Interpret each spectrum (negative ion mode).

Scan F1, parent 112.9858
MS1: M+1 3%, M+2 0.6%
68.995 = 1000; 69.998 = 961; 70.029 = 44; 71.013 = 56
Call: Best ion formula, uncertain: C2F3O2-. A better scan would help confirm this. Eluted at 0.6 min. Collision energy 40.
Annotated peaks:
68.995 = CF3-
Chance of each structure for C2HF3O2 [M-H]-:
33% Trifluoroacetic acid, O=C(O)C(F)(F)F
3% 2,2-difluoro-2-hydroxyacetyl fluoride, O=C(F)C(O)(F)F
64% other

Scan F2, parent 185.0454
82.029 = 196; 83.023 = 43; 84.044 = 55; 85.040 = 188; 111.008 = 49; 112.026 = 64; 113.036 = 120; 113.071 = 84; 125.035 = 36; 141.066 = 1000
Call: Best ion formula, uncertain: C8H9O5-. Much of the strong signal is not assigned to this ion. The spectrum may be mixed. Eluted at 0.6 min. Collision energy 40.

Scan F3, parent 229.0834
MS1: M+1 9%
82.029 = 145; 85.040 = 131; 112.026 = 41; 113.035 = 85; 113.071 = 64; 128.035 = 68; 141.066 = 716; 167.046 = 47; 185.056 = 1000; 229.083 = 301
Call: Likely CC(O)C(NC(=O)C1CCC(=O)N1)C(=O)O or a close isomer (C9H14N2O5, [M-H]-). Class: Carboxylic acids and derivatives. Eluted at 0.7 min. Collision energy 40.
Annotated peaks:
82.029 = C4H4NO-
85.040 = C3H5N2O-
112.026 = CH6NO5-
113.035 = C4H5N2O2-
113.071 = C5H9N2O-
128.035 = C5H6NO3-
141.066 = C6H9N2O2-
167.046 = C7H7N2O3-
185.056 = C7H9N2O4-
229.083 = C9H13N2O5- (precursor)
Chance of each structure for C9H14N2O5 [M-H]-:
73% CC(O)C(NC(=O)C1CCC(=O)N1)C(=O)O
27% other

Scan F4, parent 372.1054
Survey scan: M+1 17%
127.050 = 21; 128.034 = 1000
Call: Formula candidates: C15H22N3O4S2- (score 0.10, explains 93%). Low-mass fragments fit 128.034 C5H6NO3-. Eluted at 0.6 min. Collision energy 40.

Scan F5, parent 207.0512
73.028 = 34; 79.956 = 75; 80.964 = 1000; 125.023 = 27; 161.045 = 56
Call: The ion is C7H11O7-. Much of the strong signal is not assigned to this ion. The spectrum may be mixed. Eluted at 0.7 min. Collision energy 40.

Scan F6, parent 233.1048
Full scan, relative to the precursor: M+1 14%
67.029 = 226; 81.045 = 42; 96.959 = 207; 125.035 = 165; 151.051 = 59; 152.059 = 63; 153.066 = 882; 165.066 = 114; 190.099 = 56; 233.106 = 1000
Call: [M-H]- of C9H16N2O5; a weak lead is H-val-asp-oh, CC(C)C(N)C(=O)NC(CC(=O)O)C(=O)O or something close to it. Class: Carboxylic acids and derivatives. What was isolated is the M+2 isotope of that ion. Eluted at 0.6 min. Collision energy 40.

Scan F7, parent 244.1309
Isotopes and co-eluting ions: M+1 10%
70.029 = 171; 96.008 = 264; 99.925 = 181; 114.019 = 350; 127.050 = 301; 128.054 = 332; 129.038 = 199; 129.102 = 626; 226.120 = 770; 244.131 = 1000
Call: Losses from the precursor: H2O to 226.120. Low-mass fragments fit 114.019 C4H4NO3-, 96.008 C4H2NO2-, 70.029 C3H4NO-. Eluted at 0.6 min. Collision energy 40.

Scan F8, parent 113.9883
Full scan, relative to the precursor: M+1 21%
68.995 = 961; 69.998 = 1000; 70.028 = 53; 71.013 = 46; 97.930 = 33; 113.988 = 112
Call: Losses from the precursor: CO2 to 69.998. Eluted at 0.7 min. Collision energy 40.

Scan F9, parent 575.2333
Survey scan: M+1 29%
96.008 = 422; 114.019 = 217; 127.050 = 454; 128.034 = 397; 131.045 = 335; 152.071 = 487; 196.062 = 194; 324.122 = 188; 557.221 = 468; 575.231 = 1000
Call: Formula candidates: C27H35N4O10- (score 0.13, explains 100%). Losses from the precursor: H2O to 557.221. Low-mass fragments fit 128.034 C5H6NO3-, 114.019 C4H4NO3-, 96.008 C4H2NO2-. Eluted at 0.7 min. Collision energy 40.

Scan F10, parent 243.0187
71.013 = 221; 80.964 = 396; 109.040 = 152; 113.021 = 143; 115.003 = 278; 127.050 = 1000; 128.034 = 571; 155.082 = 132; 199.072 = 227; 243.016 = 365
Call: Ion C6H11O8S-, likely [M-H]- of C6H12O8S; structure open. The spectrum may be mixed. Eluted at 0.6 min. Collision energy 40.

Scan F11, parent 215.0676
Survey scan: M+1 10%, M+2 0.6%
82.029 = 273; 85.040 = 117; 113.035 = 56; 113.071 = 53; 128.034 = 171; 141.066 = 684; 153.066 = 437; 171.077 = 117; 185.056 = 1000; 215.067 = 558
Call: Likely O=C1CCC(C(=O)NC(CO)C(=O)O)N1 or a close isomer (C8H12N2O5, [M-H]-). Class: Carboxylic acids and derivatives. Eluted at 0.6 min. Collision energy 40.
Annotated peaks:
82.029 = C4H4NO-
85.040 = C3H5N2O-
113.035 = C4H5N2O2-
113.071 = C5H9N2O-
128.034 = C5H6NO3-
141.066 = C6H9N2O2-
153.066 = C7H9N2O2-
171.077 = C7H11N2O3-
185.056 = C7H9N2O4-
215.067 = C8H11N2O5- (precursor)
Chance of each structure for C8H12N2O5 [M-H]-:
72% O=C1CCC(C(=O)NC(CO)C(=O)O)N1
28% other

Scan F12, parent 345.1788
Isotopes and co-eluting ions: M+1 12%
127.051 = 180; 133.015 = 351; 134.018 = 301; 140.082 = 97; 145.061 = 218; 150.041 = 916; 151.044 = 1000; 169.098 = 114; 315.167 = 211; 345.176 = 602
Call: Losses from the precursor: CH2O to 315.167. Eluted at 0.6 min. Collision energy 40.

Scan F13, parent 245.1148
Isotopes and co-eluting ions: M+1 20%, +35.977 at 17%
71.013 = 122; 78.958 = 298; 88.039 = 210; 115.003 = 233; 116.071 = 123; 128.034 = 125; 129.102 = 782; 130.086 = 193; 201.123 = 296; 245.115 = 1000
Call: Losses from the precursor: CO2 to 201.123, C5H7NO3 to 116.071. Low-mass fragments fit 128.034 C5H6NO3-, 116.071 C5H10NO2-, 115.003 C4H3O4-, 88.039 C3H6NO2-, 71.013 C3H3O2-. Eluted at 0.6 min. Collision energy 40.

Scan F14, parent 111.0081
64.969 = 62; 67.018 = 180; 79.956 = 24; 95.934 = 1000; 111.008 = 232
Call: Best ion formula, uncertain: C5H3O3-. This ion alone may not settle the call. The spectrum may be mixed. Eluted at 0.6 min. Collision energy 40.

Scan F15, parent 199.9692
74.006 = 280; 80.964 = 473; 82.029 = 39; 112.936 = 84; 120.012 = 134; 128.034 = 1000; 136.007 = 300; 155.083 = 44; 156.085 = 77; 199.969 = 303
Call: The ion is C3H6NO5S2-. Class: Carboxylic acids and derivatives. The spectrum may be mixed. Eluted at 0.6 min. Collision energy 40.
Annotated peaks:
74.006 = C2H4NS-
80.964 = HO3S-
112.936 = HO3S2-
120.012 = C3H6NO2S-
136.007 = C3H6NO3S-
199.969 = C3H6NO5S2- (precursor)
